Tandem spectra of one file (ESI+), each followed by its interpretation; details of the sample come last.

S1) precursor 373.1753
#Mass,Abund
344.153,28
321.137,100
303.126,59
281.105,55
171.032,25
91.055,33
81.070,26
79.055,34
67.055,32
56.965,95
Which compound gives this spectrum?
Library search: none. Formula: undetermined. Small ions: 91.055 C7H7+, 79.055 C6H7+, 67.055 C5H7+. Often a marker: 91.055 (benzyl or tropylium); isomers are possible. RT = 13.1 min

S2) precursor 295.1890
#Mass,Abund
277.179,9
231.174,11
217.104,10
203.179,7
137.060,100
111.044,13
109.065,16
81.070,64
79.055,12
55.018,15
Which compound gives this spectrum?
The ion is C17H27O4+. This scan alone may not settle the call. RT = 13.2 min

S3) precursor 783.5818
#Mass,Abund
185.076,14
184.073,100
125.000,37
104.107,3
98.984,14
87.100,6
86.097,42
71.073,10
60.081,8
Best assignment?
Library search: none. Formula: undetermined. Small ions: 86.097 C5H12N+, 60.081 C3H10N+. RT = 13.2 min

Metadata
Sample origin: Arabidopsis thaliana
Instrument: Q Exactive
Sample: extract: methanol-water (1:1); genotype: wild type (Col); setting: far-red enriched light; material: leaves; method: C18 reverse phase, positive ESI, Q Exactive; time: 1 h after wounding; treatment: wounding
Dataset: Athaliana WT mutant 0-6h positive mode
MassIVE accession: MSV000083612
